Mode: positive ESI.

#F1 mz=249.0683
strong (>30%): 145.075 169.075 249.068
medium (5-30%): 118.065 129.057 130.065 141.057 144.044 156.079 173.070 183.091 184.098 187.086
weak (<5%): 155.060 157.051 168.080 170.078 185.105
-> C12H13N2O2S+; most likely C12H12N2O2S as [M+H]+. No structure assigned. RT 5.2 min.
Peak formulas, by exact mass: 118.065 C8H8N+; 130.065 C9H8N+; 144.044 C9H6NO+; 145.075 C9H9N2+; 155.060 C10H7N2+ (C2H6O2S lost); 168.080 C12H10N+ (H3NO2S lost); 169.075 C11H9N2+ (CH4O2S lost); 173.070 C10H9N2O+ (C2H4OS lost); 183.091 C12H11N2+ (H2O2S lost); 187.086 C11H11N2O+ (CH2OS lost); 249.068 precursor
Possible structures for C12H12N2O2S [M+H]+ (probability): O=S1(=O)CCNC=C1c1c[nH]c2ccccc12 (in silico) 0.07; O=S1(=O)C=C(c2c[nH]c3ccccc23)NCC1 (in silico) 0.04; not listed 0.89

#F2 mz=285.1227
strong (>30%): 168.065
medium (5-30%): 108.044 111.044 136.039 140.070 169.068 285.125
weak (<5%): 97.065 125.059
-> Ranked ion formulas (unconfirmed): C16H17N2O3+ (score 0.87, explains 90%). Top candidate: [M+H]+ of C16H16N2O3. If C16H17N2O3+: peaks explained: 168.065 C8H10NO3+, 140.070 C7H10NO2+, 136.039 C7H6NO2+, 125.059 C7H9O2+, 111.044 C6H7O2+, 108.044 C6H6NO+, 97.065 C6H9O+. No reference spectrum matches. RT 5.4 min.

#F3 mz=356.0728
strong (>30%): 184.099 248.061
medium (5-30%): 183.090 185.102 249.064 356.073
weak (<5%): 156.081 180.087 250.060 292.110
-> Ranked ion formulas (unconfirmed): C14H18N3O4S2+ (score 0.53, explains 93%). Top candidate: [M+H]+ of C14H17N3O4S2. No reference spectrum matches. RT 4.8 min.

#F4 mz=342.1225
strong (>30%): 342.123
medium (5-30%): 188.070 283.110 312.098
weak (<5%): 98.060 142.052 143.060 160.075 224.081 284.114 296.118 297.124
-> Best ion formula, uncertain: C21H16N3O2+. RT 6.0 min.
Peak formulas, by exact mass: 98.060 C5H8NO+; 143.060 C9H7N2+; 160.075 C10H10NO+; 188.070 C11H10NO2+; 224.081 C13H10N3O+; 296.118 C20H14N3+ (CH2O2 lost); 342.123 precursor

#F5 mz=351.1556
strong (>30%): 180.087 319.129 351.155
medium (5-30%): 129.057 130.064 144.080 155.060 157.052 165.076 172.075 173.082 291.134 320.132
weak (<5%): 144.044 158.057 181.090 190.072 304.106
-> Losses from the precursor: CH4O to 319.129, C2H4O2 to 291.134. Ranked ion formulas (unconfirmed): C17H23N2O6+ (score 0.16, explains 95%). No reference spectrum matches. RT 5.4 min.

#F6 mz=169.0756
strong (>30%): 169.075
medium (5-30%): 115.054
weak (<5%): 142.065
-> [M+H]+ of C11H8N2; best candidate, uncertain: Norharman, c1ccc2c(c1)[nH]c1cnccc12. Class: Indoles and derivatives. RT 4.4 min.
Peak formulas, by exact mass: 115.054 C9H7+ (C2H2N2 lost); 142.065 C10H8N+ (HCN lost); 169.075 precursor
Possible structures for C11H8N2 [M+H]+ (probability): Norharman, c1ccc2c(c1)[nH]c1cnccc12 0.54; 5-Carboline, c1ccc2c(c1)[nH]c1ccncc12 0.04; not listed 0.42

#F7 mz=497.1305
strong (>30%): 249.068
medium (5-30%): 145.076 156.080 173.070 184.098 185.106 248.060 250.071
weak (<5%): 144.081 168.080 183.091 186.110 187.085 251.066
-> C24H25N4O4S2+; most likely C12H12N2O2S as [2M+H]+. No structure assigned. This ion alone may not settle the call. RT 5.1 min.
Peak formulas, by exact mass: 145.076 C9H9N2+; 156.080 C11H10N+; 173.070 C10H9N2O+; 185.106 C12H13N2+; 187.085 C11H11N2O+

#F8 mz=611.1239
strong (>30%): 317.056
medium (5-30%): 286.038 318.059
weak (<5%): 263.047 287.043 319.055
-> Ranked ion formulas (unconfirmed): C20H28N4O16P+ (score 0.12, explains 100%). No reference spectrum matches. RT 4.6 min.

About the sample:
Sample origin: Tethya (sponge)
Method: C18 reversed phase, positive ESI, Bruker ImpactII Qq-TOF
Setting: Solomon Islands
Material: frozen sponge tissue
Extract: dichloromethane-methanol (1:1)
Title: Mass spec data for marine sponges of disparate phylogeny
Accession: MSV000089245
